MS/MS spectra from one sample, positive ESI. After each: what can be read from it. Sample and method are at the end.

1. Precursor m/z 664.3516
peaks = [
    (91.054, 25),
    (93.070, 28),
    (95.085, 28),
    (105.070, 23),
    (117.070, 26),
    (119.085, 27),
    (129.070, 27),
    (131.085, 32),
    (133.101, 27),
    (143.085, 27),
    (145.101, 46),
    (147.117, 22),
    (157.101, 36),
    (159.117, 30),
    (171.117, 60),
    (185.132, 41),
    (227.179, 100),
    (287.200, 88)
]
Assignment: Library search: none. Formula candidates: C31H54NO14+ 0.34. Fragments with one fitting formula: 171.117 C13H15+, 159.117 C12H15+, 157.101 C12H13+, 147.117 C11H15+, 145.101 C11H13+, 143.085 C11H11+, 131.085 C10H11+, 129.070 C10H9+, 119.085 C9H11+, 117.070 C9H9+, 105.070 C8H9+, 95.085 C7H11+, 93.070 C7H9+, 91.054 C7H7+. Eluted at 5.9 min.

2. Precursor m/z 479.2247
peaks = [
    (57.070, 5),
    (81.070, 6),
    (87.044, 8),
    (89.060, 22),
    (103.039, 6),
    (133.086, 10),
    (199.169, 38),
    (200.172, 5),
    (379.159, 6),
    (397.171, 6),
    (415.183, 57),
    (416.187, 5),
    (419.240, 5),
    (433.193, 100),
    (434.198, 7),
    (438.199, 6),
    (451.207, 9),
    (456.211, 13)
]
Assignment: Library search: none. No confident formula. Fragments with one fitting formula: 103.039 C4H7O3+, 89.060 C4H9O2+, 87.044 C4H7O2+, 81.070 C6H9+, 57.070 C4H9+. Eluted at 6.0 min.

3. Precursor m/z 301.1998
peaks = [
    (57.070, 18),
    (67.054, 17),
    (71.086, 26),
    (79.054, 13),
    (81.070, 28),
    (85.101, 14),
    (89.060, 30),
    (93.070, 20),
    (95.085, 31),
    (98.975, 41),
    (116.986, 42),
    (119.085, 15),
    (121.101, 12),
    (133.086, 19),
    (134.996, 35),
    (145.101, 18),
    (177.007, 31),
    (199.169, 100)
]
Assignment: Ion formula probably C14H30NaO5+. This ion alone may not settle the call. Estimated probability 0.78. Eluted at 5.9 min.
Assigned peaks: 199.169 C12H23O2+; 145.101 C11H13+; 121.101 C9H13+; 119.085 C9H11+; 95.085 C7H11+; 93.070 C7H9+; 89.060 C4H9O2+; 85.101 C6H13+; 81.070 C6H9+; 79.054 C6H7+; 71.086 C5H11+; 67.054 C5H7+; 57.070 C4H9+

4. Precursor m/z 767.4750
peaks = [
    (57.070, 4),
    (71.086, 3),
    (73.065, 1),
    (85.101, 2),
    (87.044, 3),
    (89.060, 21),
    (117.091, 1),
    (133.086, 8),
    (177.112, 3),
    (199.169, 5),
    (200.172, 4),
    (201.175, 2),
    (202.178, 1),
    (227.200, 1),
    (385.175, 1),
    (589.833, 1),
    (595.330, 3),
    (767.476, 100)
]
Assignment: Tentatively CCCCCCCCCC(=O)OCCOCCOCCOCCOCCOCCOCCOCCOCCOCCOCCOCCOCCO (C36H72O15, [M+Na]+). Estimated probability 0.53. Eluted at 5.9 min.
Possible structures for C36H72O15 [M+Na]+ (probability): CCCCCCCCCC(=O)OCCOCCOCCOCCOCCOCCOCCOCCOCCOCCOCCOCCOCCO: 0.53; not listed: 0.47
Assigned peaks: 767.476 C36H72NaO15+ (precursor); 595.330 C26H52NaO13+; 199.169 C12H23O2+; 177.112 C8H17O4+; 117.091 C6H13O2+; 89.060 C4H9O2+; 87.044 C4H7O2+; 85.101 C6H13+; 73.065 C4H9O+; 71.086 C5H11+; 57.070 C4H9+

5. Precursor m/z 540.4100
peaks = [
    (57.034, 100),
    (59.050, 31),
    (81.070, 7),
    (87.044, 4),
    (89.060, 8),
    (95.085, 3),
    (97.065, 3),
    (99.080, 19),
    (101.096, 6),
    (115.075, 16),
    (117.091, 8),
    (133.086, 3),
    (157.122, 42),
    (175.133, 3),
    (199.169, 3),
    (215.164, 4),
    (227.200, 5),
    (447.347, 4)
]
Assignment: C27H58NO9+; most likely C27H54O9 as [M+NH4]+. No structure assigned. Likely class: Organooxygen compounds. Estimated probability 0.88. Eluted at 5.9 min.
Possible structures for C27H54O9 [M+NH4]+ (probability): C=CCOCC(C)OCC(C)OCC(C)OCC(C)OCC(C)OCC(C)OCC(C)OCC(C)O (in silico): 0.19; C=CCOC(C)COC(C)COC(C)COC(C)COC(C)COC(C)COC(C)COC(C)CO (in silico): 0.03; not listed: 0.78
Assigned peaks: 227.200 C14H27O2+; 157.122 C9H17O2+; 117.091 C6H13O2+; 115.075 C6H11O2+; 101.096 C6H13O+; 99.080 C6H11O+; 89.060 C4H9O2+; 81.070 C6H9+; 59.050 C3H7O+; 57.034 C3H5O+

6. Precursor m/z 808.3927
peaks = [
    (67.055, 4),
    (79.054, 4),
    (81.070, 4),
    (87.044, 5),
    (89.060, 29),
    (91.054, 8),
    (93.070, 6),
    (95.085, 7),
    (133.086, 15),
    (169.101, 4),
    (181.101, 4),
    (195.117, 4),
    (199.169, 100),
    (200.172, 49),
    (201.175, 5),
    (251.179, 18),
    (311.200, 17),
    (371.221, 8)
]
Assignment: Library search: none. No confident formula. Fragments with one fitting formula: 95.085 C7H11+, 93.070 C7H9+, 91.054 C7H7+, 89.060 C4H9O2+, 87.044 C4H7O2+. Eluted at 5.9 min.

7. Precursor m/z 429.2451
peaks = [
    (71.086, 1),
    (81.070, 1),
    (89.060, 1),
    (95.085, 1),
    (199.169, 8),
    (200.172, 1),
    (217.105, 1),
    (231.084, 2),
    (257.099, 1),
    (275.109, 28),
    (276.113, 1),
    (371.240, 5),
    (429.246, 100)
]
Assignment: Likely CCCCCCCCCC(=O)OCCOCCOCCOCCOCC(=O)O (C20H38O8, [M+Na]+). Estimated probability 0.73. Eluted at 5.9 min.
Possible structures for C20H38O8 [M+Na]+ (probability): CCCCCCCCCC(=O)OCCOCCOCCOCCOCC(=O)O: 0.73; not listed: 0.27
Assigned peaks: 429.246 C20H38NaO8+ (precursor); 371.240 C18H36NaO6+; 275.109 C10H20NaO7+; 231.084 C8H16NaO6+; 199.169 C12H23O2+ (*CCOC(=O)CCCCCCCCC)

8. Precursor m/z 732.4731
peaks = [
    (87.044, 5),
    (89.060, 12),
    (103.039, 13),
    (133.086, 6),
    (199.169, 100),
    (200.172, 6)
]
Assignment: Tentatively CCCCCCCCCC(=O)OCCOCCOCCOCCOCCOCCOCCOCCOCCOCCOCCOCC(=O)O (C34H66O15, [M+NH4]+). Likely class: Carboxylic acids and derivatives. Estimated probability 0.56. Eluted at 6.0 min.
Possible structures for C34H66O15 [M+NH4]+ (probability): CCCCCCCCCC(=O)OCCOCCOCCOCCOCCOCCOCCOCCOCCOCCOCCOCC(=O)O: 0.56; CCCCCCCCCC(=O)OCCOC(=O)COCCOCCOCCOCCOCCOCCOCCOCCOCCOCCO (in silico): 0.05; not listed: 0.39
Assigned peaks: 199.169 C12H23O2+; 103.039 C4H7O3+; 89.060 C4H9O2+; 87.044 C4H7O2+

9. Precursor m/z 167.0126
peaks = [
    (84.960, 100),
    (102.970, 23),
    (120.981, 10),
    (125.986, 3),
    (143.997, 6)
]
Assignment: Likely calcium adduct ion: CaC5H7N2O2+. Estimated probability 0.89. Eluted at 6.0 min.

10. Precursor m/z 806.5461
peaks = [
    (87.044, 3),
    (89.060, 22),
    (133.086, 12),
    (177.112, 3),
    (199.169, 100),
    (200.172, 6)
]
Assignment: Likely CCCCCCCCCC(=O)OCCOCCOCCOCCOCCOCCOCCOCCOCCOCCOCCOCCOCCOCCO (C38H76O16, [M+NH4]+). Likely class: Fatty Acyls. Estimated probability 0.73. Eluted at 5.9 min.
Possible structures for C38H76O16 [M+NH4]+ (probability): CCCCCCCCCC(=O)OCCOCCOCCOCCOCCOCCOCCOCCOCCOCCOCCOCCOCCOCCO: 0.73; not listed: 0.27
Assigned peaks: 199.169 C12H23O2+ (*CCOC(=O)CCCCCCCCC); 89.060 C4H9O2+ (*CCOCCO)

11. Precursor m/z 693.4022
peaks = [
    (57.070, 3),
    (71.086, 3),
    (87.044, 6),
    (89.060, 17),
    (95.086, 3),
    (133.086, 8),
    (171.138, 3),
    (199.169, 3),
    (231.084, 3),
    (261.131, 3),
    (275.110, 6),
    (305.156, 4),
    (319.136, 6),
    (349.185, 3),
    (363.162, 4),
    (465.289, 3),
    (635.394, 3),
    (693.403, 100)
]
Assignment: Tentatively CCCCCCCCCC(=O)OCCOCCOCCOCCOCCOCCOCCOCCOCCOCCOCC(=O)O (C32H62O14, [M+Na]+). Estimated probability 0.58. Eluted at 5.9 min.
Possible structures for C32H62O14 [M+Na]+ (probability): CCCCCCCCCC(=O)OCCOCCOCCOCCOCCOCCOCCOCCOCCOCCOCC(=O)O: 0.58; not listed: 0.42
Assigned peaks: 693.403 C32H62NaO14+ (precursor); 363.162 C14H28NaO9+; 349.185 C16H29O8+; 319.136 C12H24NaO8+; 305.156 C12H26NaO7+; 275.110 C10H20NaO7+; 261.131 C10H22NaO6+; 231.084 C8H16NaO6+; 199.169 C12H23O2+; 171.138 C10H19O2+; 95.086 C7H11+; 89.060 C4H9O2+; 87.044 C4H7O2+; 71.086 C5H11+; 57.070 C4H9+

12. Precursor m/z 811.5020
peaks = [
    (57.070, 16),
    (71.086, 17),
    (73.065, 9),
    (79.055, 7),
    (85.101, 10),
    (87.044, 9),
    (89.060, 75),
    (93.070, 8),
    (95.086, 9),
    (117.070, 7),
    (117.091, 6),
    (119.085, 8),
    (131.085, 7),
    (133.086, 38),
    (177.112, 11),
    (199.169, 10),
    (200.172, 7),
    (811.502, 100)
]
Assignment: Tentatively CCCCCCCCCC(=O)OCCOCCOCCOCCOCCOCCOCCOCCOCCOCCOCCOCCOCCOCCO (C38H76O16, [M+Na]+). Likely class: Fatty Acyls. This ion alone may not settle the call. Estimated probability 0.68. Eluted at 5.9 min.
Assigned peaks: 811.502 C38H76NaO16+ (precursor); 199.169 C12H23O2+; 177.112 C8H17O4+; 131.085 C10H11+; 119.085 C9H11+; 117.091 C6H13O2+; 117.070 C9H9+; 95.086 C7H11+; 93.070 C7H9+; 89.060 C4H9O2+; 87.044 C4H7O2+; 85.101 C6H13+; 79.055 C6H7+; 73.065 C4H9O+; 71.086 C5H11+; 57.070 C4H9+

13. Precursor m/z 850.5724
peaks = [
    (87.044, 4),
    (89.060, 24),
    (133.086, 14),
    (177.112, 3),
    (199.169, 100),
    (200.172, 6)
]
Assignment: Tentatively CCCCCCCCCC(=O)OCCOCCOCCOCCOCCOCCOCCOCCOCCOCCOCCOCCOCCOCCOCCO (C40H80O17, [M+NH4]+). Likely class: Fatty Acyls. Estimated probability 0.68. Eluted at 5.9 min.
Possible structures for C40H80O17 [M+NH4]+ (probability): CCCCCCCCCC(=O)OCCOCCOCCOCCOCCOCCOCCOCCOCCOCCOCCOCCOCCOCCOCCO: 0.68; not listed: 0.32
Assigned peaks: 199.169 C12H23O2+; 89.060 C4H9O2+; 87.044 C4H7O2+

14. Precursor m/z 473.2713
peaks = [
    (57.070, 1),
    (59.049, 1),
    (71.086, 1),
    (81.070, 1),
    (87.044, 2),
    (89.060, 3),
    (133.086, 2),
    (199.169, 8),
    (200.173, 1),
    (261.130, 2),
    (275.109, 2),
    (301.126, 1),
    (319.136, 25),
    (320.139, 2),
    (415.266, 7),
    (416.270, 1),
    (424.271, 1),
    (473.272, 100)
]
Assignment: Tentatively CCCCCCCCCC(=O)OCCOCCOCCOCCOCCOCC(=O)O (C22H42O9, [M+Na]+). Estimated probability 0.69. Eluted at 5.9 min.
Possible structures for C22H42O9 [M+Na]+ (probability): CCCCCCCCCC(=O)OCCOCCOCCOCCOCCOCC(=O)O: 0.69; not listed: 0.31
Assigned peaks: 473.272 C22H42NaO9+ (precursor); 415.266 C20H40NaO7+; 319.136 C12H24NaO8+; 275.109 C10H20NaO7+; 261.130 C10H22NaO6+; 199.169 C12H23O2+; 89.060 C4H9O2+; 87.044 C4H7O2+

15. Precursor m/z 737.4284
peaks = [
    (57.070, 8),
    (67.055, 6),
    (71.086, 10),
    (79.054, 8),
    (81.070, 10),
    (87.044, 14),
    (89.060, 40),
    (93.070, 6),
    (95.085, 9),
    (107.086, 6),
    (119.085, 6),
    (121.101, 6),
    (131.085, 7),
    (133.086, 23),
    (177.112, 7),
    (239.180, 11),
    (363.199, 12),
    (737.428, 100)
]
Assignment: Tentatively CCCCCCCCCC(=O)OCCOCCOCCOCCOCCOCCOCCOCCOCCOCCOCCOCC(=O)O (C34H66O15, [M+Na]+). Likely class: Carboxylic acids and derivatives. This ion alone may not settle the call. Estimated probability 0.51. Eluted at 6.0 min.
Assigned peaks: 737.428 C34H66NaO15+ (precursor); 239.180 C18H23+; 177.112 C8H17O4+; 131.085 C10H11+; 121.101 C9H13+; 119.085 C9H11+; 107.086 C8H11+; 95.085 C7H11+; 93.070 C7H9+; 89.060 C4H9O2+; 87.044 C4H7O2+; 81.070 C6H9+; 79.054 C6H7+; 71.086 C5H11+; 67.055 C5H7+; 57.070 C4H9+

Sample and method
Source: Homo sapiens
Mass spectrometer: Q Exactive
Study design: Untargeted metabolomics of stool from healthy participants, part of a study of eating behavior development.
Material: stool
Clinical group: healthy
Extract: ethanol-water (9:1)
Method: C18 RP-UHPLC, Q Exactive, positive mode
Title: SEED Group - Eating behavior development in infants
Tags: Metabolomics
Repository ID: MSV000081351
